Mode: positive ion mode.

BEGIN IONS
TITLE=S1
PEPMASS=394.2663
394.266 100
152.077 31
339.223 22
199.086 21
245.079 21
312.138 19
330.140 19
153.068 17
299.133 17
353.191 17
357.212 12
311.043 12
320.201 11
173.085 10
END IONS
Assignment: Ion formula C19H37N3NaO4+; adduct and structure open. Another ion of the same compound would help confirm this. Observed at 5.2 min.

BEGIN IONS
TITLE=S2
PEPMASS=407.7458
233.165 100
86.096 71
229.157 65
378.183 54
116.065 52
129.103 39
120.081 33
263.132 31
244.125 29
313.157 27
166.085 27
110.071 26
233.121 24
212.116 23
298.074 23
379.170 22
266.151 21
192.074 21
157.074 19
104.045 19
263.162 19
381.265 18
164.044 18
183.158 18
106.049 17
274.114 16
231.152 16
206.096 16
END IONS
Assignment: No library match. Formula: undetermined. By mass alone: 106.049 C3H8NO3+, 86.096 C5H12N+. Commonly read as 86.096 (leucine or isoleucine immonium), though other structures fit. Observed at 3.7 min.

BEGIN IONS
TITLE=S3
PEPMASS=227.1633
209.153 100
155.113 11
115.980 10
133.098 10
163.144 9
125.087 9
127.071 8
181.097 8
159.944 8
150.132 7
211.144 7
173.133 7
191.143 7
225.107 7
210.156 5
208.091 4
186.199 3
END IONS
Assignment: Tentative composition C13H23O3+. Confidence 0.64. Observed at 4.4 min.
Fragment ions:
209.153 = C13H21O2+
191.143 = C13H19O+
173.133 = C13H17+

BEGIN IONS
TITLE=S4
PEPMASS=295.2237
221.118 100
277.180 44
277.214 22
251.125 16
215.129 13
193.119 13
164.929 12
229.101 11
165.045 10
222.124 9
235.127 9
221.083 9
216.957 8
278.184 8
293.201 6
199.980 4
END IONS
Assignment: Tentative composition C18H31O3+. The call may need more than this one scan. Some main peaks are unassigned, so the spectrum may be mixed. Observed at 5.7 min.

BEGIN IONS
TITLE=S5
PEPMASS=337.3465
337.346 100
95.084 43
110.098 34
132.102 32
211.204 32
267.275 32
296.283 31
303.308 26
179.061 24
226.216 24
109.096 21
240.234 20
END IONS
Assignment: Tentative composition C23H45O+. Another ion of the same compound would help confirm this. Observed at 8.7 min.

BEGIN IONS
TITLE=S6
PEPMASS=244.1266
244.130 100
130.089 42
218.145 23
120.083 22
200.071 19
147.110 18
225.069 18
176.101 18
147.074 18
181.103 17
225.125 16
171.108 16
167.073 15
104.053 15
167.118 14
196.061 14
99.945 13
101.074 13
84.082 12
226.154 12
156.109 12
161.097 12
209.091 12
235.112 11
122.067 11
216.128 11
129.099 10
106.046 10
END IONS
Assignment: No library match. Formula: undetermined. Losses from the precursor: H2O + NH3 to 209.091. By mass alone: 84.082 C5H10N+. Commonly read as 84.082 (lysine or pipecolate immonium), though other structures fit. Observed at 1.4 min.

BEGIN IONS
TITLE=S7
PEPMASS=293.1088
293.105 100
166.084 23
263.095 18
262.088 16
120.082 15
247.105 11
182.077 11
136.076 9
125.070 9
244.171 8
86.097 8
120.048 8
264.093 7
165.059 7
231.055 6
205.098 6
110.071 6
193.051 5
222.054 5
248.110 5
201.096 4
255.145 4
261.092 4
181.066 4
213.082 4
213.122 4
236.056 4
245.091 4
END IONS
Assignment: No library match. Formula: undetermined. Losses from the precursor: CH2O2 to 247.105. By mass alone: 86.097 C5H12N+. Commonly read as 86.097 (leucine or isoleucine immonium), though other structures fit. Observed at 1.8 min.

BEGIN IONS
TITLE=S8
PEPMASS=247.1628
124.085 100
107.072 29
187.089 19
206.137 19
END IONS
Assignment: Tentative composition C12H19N6+. A better scan would help confirm this. Confidence 0.66. Observed at 6.5 min.
Fragment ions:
206.137 = C10H16N5+
124.085 = C6H10N3+

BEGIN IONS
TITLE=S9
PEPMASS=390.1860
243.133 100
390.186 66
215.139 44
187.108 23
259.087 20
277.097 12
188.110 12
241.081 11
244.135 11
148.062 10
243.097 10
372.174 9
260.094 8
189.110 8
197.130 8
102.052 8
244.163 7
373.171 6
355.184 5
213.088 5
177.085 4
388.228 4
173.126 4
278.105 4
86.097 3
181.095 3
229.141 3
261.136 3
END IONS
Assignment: C16H28N3O8+; most likely C16H27N3O8 as [M+H]+. No structure assigned. A better scan would help confirm this. Confidence 0.72. Observed at 0.8 min.
Fragment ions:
390.186 = C16H28N3O8+ (precursor)
372.174 = C16H26N3O7+
260.094 = C14H14NO4+
244.163 = C11H22N3O3+
243.133 = C11H19N2O4+
243.097 = C10H15N2O5+
241.081 = C10H13N2O5+
215.139 = C10H19N2O3+
197.130 = C10H17N2O2+
187.108 = C8H15N2O3+
148.062 = C5H10NO4+
Possible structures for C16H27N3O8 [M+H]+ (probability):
Ile-Glu-Glu, CCC(C)C(N)C(=O)NC(CCC(=O)O)C(=O)NC(CCC(=O)O)C(=O)O: 0.15
Leu-Glu-Glu, CC(C)CC(N)C(=O)NC(CCC(=O)O)C(=O)NC(CCC(=O)O)C(=O)O: 0.09
something else: 0.76

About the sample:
Organism: Staphylococcus epidermidis
Mass spectrometer: maXis
Material: bacterial culture supernatant extract
Setting: healthy human skin isolate
Medium: Tryptic Soy Broth
Extract: methanol
Project: Staphylococcus healthy skin isolates
Accession: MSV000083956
